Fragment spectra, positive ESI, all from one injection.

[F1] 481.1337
(151.0371 100) [C8H7O3+]
(181.0476 41) [C9H9O4+]
(319.0801 14) [C16H15O7+]
(317.0659 10) [C9H17O12+]
(139.0374 9) [C7H7O3+]
(152.0401 8)
(195.0271 8) [C9H7O5+]
(223.0601 7)
(182.0509 6)
(349.0898 5) [C17H17O8+]
(193.0480 4)
(301.0697 3)
(331.0808 3)
(177.0145 2)
Likely formula C22H24O12 ([M+H]+, ion C22H25O12+). Elutes at 3.5 min.

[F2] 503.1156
(353.0628 100)
(485.1073 24)
(371.0727 20)
(354.0681 19)
(303.0504 16) [C8H15O12+]
(503.1145 15) [C22H24NaO12+ (precursor)]
(331.0847 5) [C10H19O12+]
(341.0609 5)
(486.1155 5)
(355.0736 4)
(137.0212 4)
(323.0485 3)
(185.0398 3)
(501.1848 3)
Tentative composition C22H24NaO12+. Elutes at 3.5 min.

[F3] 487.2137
(487.2137 100) [C21H36NaO11+ (precursor)]
(325.0705 20)
(333.0807 11) [C13H17O10+]
(485.1959 6)
(355.1724 6) [C18H27O7+]
(335.0930 4)
(163.0364 3) [C9H7O3+]
(213.0986 3)
(331.0790 3)
(484.1846 3)
(147.0438 3) [C9H7O2+]
(322.0531 2)
(169.1018 2)
(287.0568 2) [C8H15O11+]
Likely formula C21H36O11 ([M+Na]+, ion C21H36NaO11+). A better scan would help confirm this. Elutes at 3.6 min.

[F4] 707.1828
(323.0535 100) [C18H11O6+]
(324.0576 18)
(295.0592 12) [C17H11O5+]
(296.0631 2)
(325.0594 2)
(341.0643 2)
(163.0364 1)
(279.0640 1)
(497.1109 1)
(277.0475 1)
(305.0438 1)
(297.0742 1)
(331.0812 1)
Tentative composition C32H35O18+. Elutes at 3.5 min.

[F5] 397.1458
(397.1455 100) [C17H26NaO9+ (precursor)]
(234.0833 44)
(235.0909 25) [C11H16NaO4+]
(185.0430 5) [C8H9O5+]
(219.0601 4) [C10H12NaO4+]
(395.1312 3)
Tentatively Dihydrosyringin, COc1cc(CCCO)cc(OC)c1OC1OC(CO)C(O)C(O)C1O or a related isomer (C17H26O9, [M+Na]+). Class: Organooxygen compounds. Elutes at 2.9 min.
Chance of each structure for C17H26O9 [M+Na]+: Dihydrosyringin, COc1cc(CCCO)cc(OC)c1OC1OC(CO)C(O)C(O)C1O (0.54) | none of these (0.46)

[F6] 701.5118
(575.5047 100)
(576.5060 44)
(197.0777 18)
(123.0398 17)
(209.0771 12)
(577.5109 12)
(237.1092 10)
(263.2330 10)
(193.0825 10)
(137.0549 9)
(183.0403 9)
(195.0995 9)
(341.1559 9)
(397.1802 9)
Ion formula C39H74O8P+; adduct and structure open. Elutes at 9.0 min.

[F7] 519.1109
(339.0463 100) [C16H12NaO7+]
(519.1085 39) [C22H24NaO13+ (precursor)]
(501.0962 29) [C22H22NaO12+]
(340.0494 28)
(357.0580 22)
(502.1086 10)
(358.0546 6)
(503.1029 5)
(185.0370 5)
(517.2231 5)
(163.0363 4)
(317.0664 4)
(324.0203 3)
(295.1110 3)
Likely formula C22H24O13 ([M+Na]+, ion C22H24NaO13+). Elutes at 3.2 min.

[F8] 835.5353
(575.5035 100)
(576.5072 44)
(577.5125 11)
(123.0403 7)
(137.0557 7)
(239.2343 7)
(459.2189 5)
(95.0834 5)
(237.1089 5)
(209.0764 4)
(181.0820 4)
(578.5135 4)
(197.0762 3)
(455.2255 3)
Ion formula C43H80O13P+; adduct and structure open. Elutes at 9.2 min.

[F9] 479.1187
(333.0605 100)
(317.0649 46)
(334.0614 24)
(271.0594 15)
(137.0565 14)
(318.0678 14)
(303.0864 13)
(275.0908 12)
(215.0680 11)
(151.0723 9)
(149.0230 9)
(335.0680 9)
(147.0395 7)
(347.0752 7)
Ion formula C22H23O12+; adduct and structure open. Elutes at 4.1 min.

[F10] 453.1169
(191.0323 100) [C10H7O4+]
(259.0583 17) [C14H11O5+]
(301.0693 15) [C16H13O6+]
(137.0212 12) [C7H5O3+]
(163.0374 12) [C9H7O3+]
(192.0351 11)
(165.0534 10) [C9H9O3+]
(123.0428 9)
(147.0419 8) [C9H7O2+]
(343.0806 7) [C18H15O7+]
(377.0182 5)
(340.9965 4)
(207.0639 4)
(165.0170 4)
[M+H]+ of C24H20O9; best candidate, uncertain: Cinchonain-Ib, O=C1CC(c2ccc(O)c(O)c2)c2c(cc(O)c3c2OC(c2ccc(O)c(O)c2)C(O)C3)O1. Class: Flavonoids. Elutes at 4.0 min.
Chance of each structure for C24H20O9 [M+H]+: Cinchonain-Ib, O=C1CC(c2ccc(O)c(O)c2)c2c(cc(O)c3c2OC(c2ccc(O)c(O)c2)C(O)C3)O1 (0.66) | cinchonain Id, O=C1CC(c2ccc(O)c(O)c2)c2c(O)cc3c(c2O1)CC(O)C(c1ccc(O)c(O)c1)O3 (0.05) | O=C1CC(c2ccc(O)c(O)c2)c2c(cc3c(c2O)CC(O)C(c2ccc(O)c(O)c2)O3)O1 (0.04) | none of these (0.25)

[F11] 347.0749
(329.0633 100) [C17H13O7+]
(181.0483 42) [C9H9O4+]
(269.0427 33) [C15H9O5+]
(297.0408 26)
(301.0693 20) [C16H13O6+]
(330.0683 18)
(268.0352 17)
(267.0258 12)
(298.0481 10)
(139.0355 9)
(213.0496 9)
(314.0393 9)
(153.0535 8) [C8H9O3+]
(241.0495 8)
Likely formula C17H14O8 ([M+H]+, ion C17H15O8+). Elutes at 4.0 min.

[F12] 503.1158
(353.0619 100)
(341.0652 46)
(371.0720 25)
(485.1013 21) [C22H22NaO11+]
(354.0685 19)
(503.1199 16)
(342.0657 10)
(331.0833 9) [C10H19O12+]
(303.0492 8) [C15H11O7+]
(372.0756 7)
(355.0695 6)
(332.0826 5)
(486.1078 4)
(207.1356 4)
Tentative composition C22H24NaO12+. Elutes at 3.5 min.

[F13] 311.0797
(156.0751 100) [C6H10N3O2+ from *Nc1cc(OC)nc(OC)n1]
(156.0095 36) [C6H6NO2S+ from *S(=O)(=O)c1ccc(N)cc1]
(108.0430 36) [C6H6NO+]
(92.0484 16) [C6H6N+ from *c1ccc(N)cc1]
(311.0793 14) [C12H15N4O4S+ (precursor)]
(245.1014 12) [C12H13N4O2+]
(154.0592 10) [C6H8N3O2+ from *Nc1cc(OC)nc(OC)n1]
(218.0212 10) [C6H8N3O4S+ from *S(=O)(=O)Nc1cc(OC)nc(OC)n1]
(173.0564 8)
(157.0781 7)
(155.0666 6)
(230.0779 4)
(141.0518 4)
(127.0482 4)
Likely Sulfadimethoxine, COc1cc(NS(=O)(=O)c2ccc(N)cc2)nc(OC)n1 (C12H14N4O4S, [M+H]+). Elutes at 4.3 min.
Chance of each structure for C12H14N4O4S [M+H]+: Sulfadimethoxine, COc1cc(NS(=O)(=O)c2ccc(N)cc2)nc(OC)n1 (0.79) | sulphamoprine, COc1cc(OC)nc(NS(=O)(=O)c2ccc(N)cc2)n1 (0.09) | Sulfadoxine, COc1ncnc(NS(=O)(=O)c2ccc(N)cc2)c1OC (0.05) | none of these (0.07)

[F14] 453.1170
(191.0322 100) [C10H7O4+]
(259.0580 15) [C14H11O5+]
(301.0693 13) [C16H13O6+]
(288.0570 12)
(163.0375 12) [C9H7O3+]
(165.0520 10) [C9H9O3+]
(123.0421 10)
(137.0218 7) [C7H5O3+]
(147.0424 7) [C9H7O2+]
(192.0349 7)
(287.0531 6) [C15H11O6+]
(411.1090 6)
(165.0179 5) [C8H5O4+]
(289.0645 5)
[M+H]+ of C24H20O9; best candidate, uncertain: Cinchonain-Ib, O=C1CC(c2ccc(O)c(O)c2)c2c(cc(O)c3c2OC(c2ccc(O)c(O)c2)C(O)C3)O1. Class: Flavonoids. Elutes at 4.0 min.
Chance of each structure for C24H20O9 [M+H]+: Cinchonain-Ib, O=C1CC(c2ccc(O)c(O)c2)c2c(cc(O)c3c2OC(c2ccc(O)c(O)c2)C(O)C3)O1 (0.64) | cinchonain Id, O=C1CC(c2ccc(O)c(O)c2)c2c(O)cc3c(c2O1)CC(O)C(c1ccc(O)c(O)c1)O3 (0.05) | O=C1CC(c2ccc(O)c(O)c2)c2c(cc3c(c2O)CC(O)C(c2ccc(O)c(O)c2)O3)O1 (0.04) | none of these (0.27)

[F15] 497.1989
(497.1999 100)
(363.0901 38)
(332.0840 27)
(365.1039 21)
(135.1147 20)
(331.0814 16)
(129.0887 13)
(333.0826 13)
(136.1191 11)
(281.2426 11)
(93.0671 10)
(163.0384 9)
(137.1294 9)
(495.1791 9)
No annotation. Elutes at 4.2 min.

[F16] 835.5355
(575.5018 100) [C37H67O4+]
(576.5069 46)
(123.0404 14)
(577.5125 10)
(263.2346 7) [C18H31O+]
(137.0557 7)
(237.1083 7) [C13H17O4+]
(239.2337 7) [C16H31O+]
(209.0771 7) [C11H13O4+]
(184.0724 5)
(311.1462 5) [C16H23O6+]
(387.1947 4)
(578.5190 4)
(197.0776 4) [C10H13O4+]
Tentatively the lipid PI 34:2 (C43H79O13P, [M+H]+). Elutes at 9.1 min.

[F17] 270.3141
(270.3143 100) [C18H40N+ (precursor)]
(186.2197 28) [C12H28N+]
(187.2247 4)
(102.1249 2)
(184.2044 2) [C12H26N+]
(123.0800 1)
(97.0643 1)
(137.0922 1)
(139.1094 1)
(119.0841 1)
(111.0757 1)
Ion formula C18H40N+; adduct and structure open. A better scan would help confirm this. Elutes at 6.7 min.

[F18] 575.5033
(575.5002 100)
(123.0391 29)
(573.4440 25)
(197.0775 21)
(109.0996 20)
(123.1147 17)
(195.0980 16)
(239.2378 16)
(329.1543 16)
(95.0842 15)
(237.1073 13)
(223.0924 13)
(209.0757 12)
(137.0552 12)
Tentative composition C37H67O4+. A better scan would help confirm this. Elutes at 9.5 min.

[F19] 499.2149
(147.0423 100) [C9H7O2+]
(163.0373 66) [C9H7O3+]
(499.2141 58) [C22H36NaO11+ (precursor)]
(119.0453 10) [C6H8NaO+]
(365.1020 8)
(368.0524 8)
(145.0279 6) [C9H5O2+]
(148.0477 6)
(164.0404 6)
(496.1875 5)
(363.0934 5)
(369.0526 5)
(253.1121 4)
(129.0870 3)
Likely formula C22H36O11 ([M+Na]+, ion C22H36NaO11+). A better scan would help confirm this. Elutes at 4.3 min.
Chance of each structure for C22H36O11 [M+Na]+: CC(O)(CC(=O)O)CC(=O)OCC1OC(OC2CC3C(O)CC2(C)C3(C)C)C(O)C(O)C1O (0.17) | none of these (0.83)

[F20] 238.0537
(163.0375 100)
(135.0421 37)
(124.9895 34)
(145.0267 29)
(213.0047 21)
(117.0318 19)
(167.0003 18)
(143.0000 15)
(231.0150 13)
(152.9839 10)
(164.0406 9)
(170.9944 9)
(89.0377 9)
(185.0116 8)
Probably not a sample metabolite as such: calcium adduct ion, CaC7H18O4S+. Elutes at 2.6 min.

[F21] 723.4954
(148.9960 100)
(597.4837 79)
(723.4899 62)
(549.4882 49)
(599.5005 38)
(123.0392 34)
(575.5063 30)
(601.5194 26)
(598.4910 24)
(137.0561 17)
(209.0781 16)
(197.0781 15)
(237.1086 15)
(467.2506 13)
Tentative composition C41H72O8P+. A better scan would help confirm this. Elutes at 9.3 min.

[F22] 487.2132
(487.2138 100) [C21H36NaO11+ (precursor)]
(335.0933 10)
(287.0548 10)
(355.0814 9)
(333.0733 7) [C11H18NaO10+]
(181.0455 7) [C7H10NaO4+]
(355.1694 5) [C16H28NaO7+]
(485.1959 4)
(117.0689 3) [C9H9+]
(127.0376 3) [C6H7O3+]
(183.0523 3)
(356.0826 3)
(182.0522 3)
(115.0519 3)
Tentative composition C21H36NaO11+. Elutes at 3.7 min.

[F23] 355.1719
(355.1721 100) [C16H28NaO7+ (precursor)]
(163.0366 33) [C9H7O3+]
(145.0261 9) [C9H5O2+]
(137.0925 6) [C7H14NaO+]
(187.0144 5)
Likely formula C16H28O7 ([M+Na]+, ion C16H28NaO7+). A better scan would help confirm this. Elutes at 3.6 min.

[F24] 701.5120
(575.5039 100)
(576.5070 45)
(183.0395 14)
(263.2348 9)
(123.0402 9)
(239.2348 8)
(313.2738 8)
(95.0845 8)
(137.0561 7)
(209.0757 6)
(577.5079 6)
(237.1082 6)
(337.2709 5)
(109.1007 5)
Ion formula C39H74O8P+; adduct and structure open. Elutes at 9.3 min.

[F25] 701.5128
(575.5024 100) [C37H67O4+]
(576.5052 44)
(183.0397 12) [C5H12O5P+]
(95.0843 10) [C7H11+]
(209.0767 9)
(197.0759 8)
(313.2718 8) [C19H37O3+]
(109.0999 8) [C8H13+]
(123.0412 8)
(577.5084 7)
(123.1157 7) [C9H15+]
(181.0821 7)
(137.0561 7)
(239.2353 6) [C16H31O+]
Tentatively CCCCCC=CCC=CCCCCCCCC(=O)OCC(COP(=O)(O)OCC)OC(=O)CCCCCCCCCCCCCCC or a related isomer (C39H73O8P, [M+H]+). Class: Glycerophospholipids. Elutes at 9.2 min.
Chance of each structure for C39H73O8P [M+H]+: 1-palmitoyl-2-linoleoyl-glycero-3-phosphoethanol, CCCCCC=CCC=CCCCCCCCC(=O)OC(COC(=O)CCCCCCCCCCCCCCC)COP(=O)(O)OCC (0.30) | CCCCCC=CCC=CCCCCCCCC(=O)OCC(COP(=O)(O)OCC)OC(=O)CCCCCCCCCCCCCCC (0.08) | CCCCCCCC=CCCCCCCCC(=O)OCC(COP(=O)(O)OCC)OC(=O)CCCCCCCC=CCCCCCCC (0.05) | CCCCCCC=CCC=CCCCCCCCC(=O)OC(COC(=O)CCCCCCCCCCCCCC)COP(=O)(O)OCC (0.04) | CCCC=CCCCCCCCC(=O)OCC(COP(=O)(O)OCC)OC(=O)CCCCCCCCCC=CCCCCCCCCC (0.04) | none of these (0.49)

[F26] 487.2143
(487.2144 100) [C21H36NaO11+ (precursor)]
(335.0911 17)
(333.0789 6) [C13H17O10+]
(287.0542 4)
(355.1732 4) [C18H27O7+]
(485.1925 3)
(117.0683 3) [C9H9+]
(484.1603 3)
(334.0829 3)
(107.0858 2) [C8H11+]
(301.0686 2)
(147.0785 2) [C10H11O+]
(163.0376 2) [C9H7O3+]
(145.0500 2)
Likely formula C21H36O11 ([M+Na]+, ion C21H36NaO11+). A better scan would help confirm this. Elutes at 3.6 min.

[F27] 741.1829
(289.0686 100) [C15H13O6+ from *c1c(O)cc(O)c2c1OC(c1ccc(O)c(O)c1)C(O)C2]
(179.0319 71) [C9H7O4+]
(163.0370 54) [C9H7O3+]
(451.1027 45)
(409.0896 40) [C22H17O8+]
(247.0594 23) [C13H11O5+]
(571.1252 23)
(433.0920 23) [C17H21O13+]
(437.0854 19)
(290.0725 17)
(341.0626 17) [C18H13O7+]
(391.0822 16) [C15H19O12+]
(339.0470 14) [C18H11O7+]
(315.0473 13) [C16H11O7+]
Likely cinchonain IIa, O=C1CC(c2ccc(O)c(O)c2)c2c(cc(O)c3c2OC(c2ccc(O)c(O)c2)C(O)C3c2c(O)cc(O)c3c2OC(c2ccc(O)c(O)c2)C(O)C3)O1 (C39H32O15, [M+H]+). Class: Flavonoids. Elutes at 3.5 min.
Chance of each structure for C39H32O15 [M+H]+: cinchonain IIa, O=C1CC(c2ccc(O)c(O)c2)c2c(cc(O)c3c2OC(c2ccc(O)c(O)c2)C(O)C3c2c(O)cc(O)c3c2OC(c2ccc(O)c(O)c2)C(O)C3)O1 (0.74) | none of these (0.26)

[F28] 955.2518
(661.1562 100)
(331.0792 87) [C17H15O7+]
(793.1989 67)
(795.1793 50)
(662.1566 38)
(955.2487 36) [C43H48NaO23+ (precursor)]
(319.0434 36) [C15H11O8+]
(463.1237 30)
(794.2048 28)
(332.0838 18)
(796.1811 17)
(641.1255 16)
(823.2045 16)
(633.1221 16)
Likely formula C43H48O23 ([M+Na]+, ion C43H48NaO23+). Class: Flavonoids. A better scan would help confirm this. Elutes at 3.6 min.
Chance of each structure for C43H48O23 [M+Na]+: COc1cc(-c2cc(=O)c3c(O)c(C4OC(CO)C(O)C(OC5OC(CO)C(O)C(O)C5OC5OC(CO)C(O)C(O)C5O)C4OC(=O)C=Cc4ccc(O)cc4)c(O)cc3o2)ccc1O (0.19) | none of these (0.81)

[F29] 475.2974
(307.1078 100) [C16H20O4P+]
(251.0451 91)
(363.1709 90) [C20H28O4P+]
(364.1736 20)
(308.1101 19)
(252.0489 17)
(419.2361 8)
(123.0380 5)
(475.2992 4)
(181.0815 4)
(137.0935 4)
(309.1149 4)
(197.0784 3)
(147.1147 3)
Likely formula C28H43O4P ([M+H]+, ion C28H44O4P+). Class: Organic phosphoric acids and derivatives. Elutes at 8.3 min.
Chance of each structure for C28H43O4P [M+H]+: bis(2,4-ditert-butylphenyl) hydrogen phosphate, CC(C)(C)c1ccc(OP(=O)(O)Oc2ccc(C(C)(C)C)cc2C(C)(C)C)c(C(C)(C)C)c1 (0.30) | bis(2,6-ditert-butylphenyl) hydrogen phosphate, CC(C)(C)c1cccc(C(C)(C)C)c1OP(=O)(O)Oc1c(C(C)(C)C)cccc1C(C)(C)C (0.07) | CC(C)(C)CC(C)(C)c1ccc(OP(=O)(O)Oc2ccc(C(C)(C)CC(C)(C)C)cc2)cc1 (0.04) | bis(3,5-ditert-butylphenyl) hydrogen phosphate, CC(C)(C)c1cc(OP(=O)(O)Oc2cc(C(C)(C)C)cc(C(C)(C)C)c2)cc(C(C)(C)C)c1 (0.03) | none of these (0.56)

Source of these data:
Source given for the study: food metagenome
Mass spectrometer: maXis
Sample: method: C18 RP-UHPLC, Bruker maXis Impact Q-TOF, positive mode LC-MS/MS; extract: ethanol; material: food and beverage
Study: Global Foodomics dataset 3500
Tags: food
Repository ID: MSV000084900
